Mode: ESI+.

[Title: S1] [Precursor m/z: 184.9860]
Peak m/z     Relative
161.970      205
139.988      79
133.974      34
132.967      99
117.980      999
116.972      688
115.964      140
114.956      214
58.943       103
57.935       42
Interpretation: Reads as inorganic or metal-containing ion. Confidence 0.80. Retention time: 318 s.

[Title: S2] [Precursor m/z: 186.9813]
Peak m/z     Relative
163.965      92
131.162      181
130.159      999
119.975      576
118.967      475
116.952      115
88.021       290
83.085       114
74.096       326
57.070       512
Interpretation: Reads as inorganic or metal-containing ion. A better scan would help confirm this. Confidence 0.78. Retention time: 320 s.

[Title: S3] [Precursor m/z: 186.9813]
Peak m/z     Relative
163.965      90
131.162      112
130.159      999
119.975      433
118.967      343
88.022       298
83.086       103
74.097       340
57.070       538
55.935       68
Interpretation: Reads as inorganic or metal-containing ion. A better scan would help confirm this. Confidence 0.78. Retention time: 323 s.

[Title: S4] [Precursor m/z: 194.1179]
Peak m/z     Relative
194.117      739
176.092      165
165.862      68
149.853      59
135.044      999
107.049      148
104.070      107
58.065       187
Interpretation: Tentatively (4-carboxyphenyl)methyl-trimethylazanium, C[N+](C)(C)Cc1ccc(C(=O)O)cc1 (C11H16NO2, [M]+). Confidence 0.56. Retention time: 324 s.
Peaks: m/z 194.117 C11H16NO2+ precursor; m/z 135.044 C8H7O2+; m/z 107.049 C7H7O+; m/z 104.070 C4H10NO2+; m/z 58.065 C3H8N+
Possible structures for C11H16NO2 [M]+ (probability): (4-carboxyphenyl)methyl-trimethylazanium, C[N+](C)(C)Cc1ccc(C(=O)O)cc1 (56%); (3-carboxyphenyl)methyl-trimethylazanium, C[N+](C)(C)Cc1cccc(C(=O)O)c1 (6%); other (38%)

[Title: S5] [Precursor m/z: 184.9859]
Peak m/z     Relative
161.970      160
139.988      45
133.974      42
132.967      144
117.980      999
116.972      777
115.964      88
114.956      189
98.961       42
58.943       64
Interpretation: Reads as inorganic or metal-containing ion. Confidence 0.80. Retention time: 325 s.

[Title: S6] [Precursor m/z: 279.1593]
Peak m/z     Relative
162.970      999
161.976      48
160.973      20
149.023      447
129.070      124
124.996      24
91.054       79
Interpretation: Ion C16H23O4+, likely [M+H]+ of C16H22O4; structure open. Some main peaks are unassigned, so the spectrum may be mixed. Retention time: 325 s.

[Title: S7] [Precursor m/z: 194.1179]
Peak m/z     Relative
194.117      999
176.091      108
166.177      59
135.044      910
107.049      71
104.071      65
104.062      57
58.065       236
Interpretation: Tentatively (4-carboxyphenyl)methyl-trimethylazanium, C[N+](C)(C)Cc1ccc(C(=O)O)cc1 (C11H16NO2, [M]+). Confidence 0.56. Retention time: 328 s.
Peaks: m/z 194.117 C11H16NO2+ precursor; m/z 135.044 C8H7O2+; m/z 107.049 C7H7O+; m/z 104.071 C4H10NO2+; m/z 58.065 C3H8N+
Possible structures for C11H16NO2 [M]+ (probability): (4-carboxyphenyl)methyl-trimethylazanium, C[N+](C)(C)Cc1ccc(C(=O)O)cc1 (56%); (3-carboxyphenyl)methyl-trimethylazanium, C[N+](C)(C)Cc1cccc(C(=O)O)c1 (6%); other (38%)

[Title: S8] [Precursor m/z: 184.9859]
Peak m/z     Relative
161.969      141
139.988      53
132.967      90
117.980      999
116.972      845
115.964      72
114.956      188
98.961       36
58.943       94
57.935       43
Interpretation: Reads as inorganic or metal-containing ion. Confidence 0.80. Retention time: 328 s.

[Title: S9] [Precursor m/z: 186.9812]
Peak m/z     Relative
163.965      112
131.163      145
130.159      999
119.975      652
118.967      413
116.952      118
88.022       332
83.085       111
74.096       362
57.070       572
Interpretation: Reads as inorganic or metal-containing ion. A better scan would help confirm this. Confidence 0.78. Retention time: 328 s.

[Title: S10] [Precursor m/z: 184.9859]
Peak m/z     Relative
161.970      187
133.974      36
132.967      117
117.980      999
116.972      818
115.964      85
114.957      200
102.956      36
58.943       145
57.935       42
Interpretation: Reads as inorganic or metal-containing ion. Confidence 0.80. Retention time: 332 s.

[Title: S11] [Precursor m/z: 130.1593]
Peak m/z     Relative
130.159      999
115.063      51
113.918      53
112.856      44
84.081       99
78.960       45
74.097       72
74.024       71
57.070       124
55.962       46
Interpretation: The ion is C8H20N+. Retention time: 332 s.

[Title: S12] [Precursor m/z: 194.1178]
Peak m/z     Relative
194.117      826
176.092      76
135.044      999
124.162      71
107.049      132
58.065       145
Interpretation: Tentatively (4-carboxyphenyl)methyl-trimethylazanium, C[N+](C)(C)Cc1ccc(C(=O)O)cc1 (C11H16NO2, [M]+). Confidence 0.57. Retention time: 333 s.
Peaks: m/z 194.117 C11H16NO2+ precursor; m/z 135.044 C8H7O2+; m/z 107.049 C7H7O+; m/z 58.065 C3H8N+
Possible structures for C11H16NO2 [M]+ (probability): (4-carboxyphenyl)methyl-trimethylazanium, C[N+](C)(C)Cc1ccc(C(=O)O)cc1 (57%); (3-carboxyphenyl)methyl-trimethylazanium, C[N+](C)(C)Cc1cccc(C(=O)O)c1 (6%); other (37%)

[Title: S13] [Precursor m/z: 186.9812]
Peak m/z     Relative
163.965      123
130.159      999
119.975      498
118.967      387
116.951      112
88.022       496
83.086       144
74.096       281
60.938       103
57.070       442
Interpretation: Reads as inorganic or metal-containing ion. A better scan would help confirm this. Confidence 0.78. Retention time: 333 s.

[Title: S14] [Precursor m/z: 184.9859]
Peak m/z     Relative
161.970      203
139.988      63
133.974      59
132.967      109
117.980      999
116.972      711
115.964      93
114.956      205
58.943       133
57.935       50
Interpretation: Reads as inorganic or metal-containing ion. Confidence 0.80. Retention time: 335 s.

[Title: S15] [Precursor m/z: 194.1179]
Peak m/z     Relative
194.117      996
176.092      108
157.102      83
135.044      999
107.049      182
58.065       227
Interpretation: Tentatively (4-carboxyphenyl)methyl-trimethylazanium, C[N+](C)(C)Cc1ccc(C(=O)O)cc1 (C11H16NO2, [M]+). Confidence 0.57. Retention time: 336 s.
Peaks: m/z 194.117 C11H16NO2+ precursor; m/z 135.044 C8H7O2+; m/z 107.049 C7H7O+; m/z 58.065 C3H8N+
Possible structures for C11H16NO2 [M]+ (probability): (4-carboxyphenyl)methyl-trimethylazanium, C[N+](C)(C)Cc1ccc(C(=O)O)cc1 (57%); (3-carboxyphenyl)methyl-trimethylazanium, C[N+](C)(C)Cc1cccc(C(=O)O)c1 (6%); other (37%)

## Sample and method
Source: Homo sapiens
Mass spectrometer: Q Exactive
Treatment: after Trikafta
Clinical group: cystic fibrosis
Data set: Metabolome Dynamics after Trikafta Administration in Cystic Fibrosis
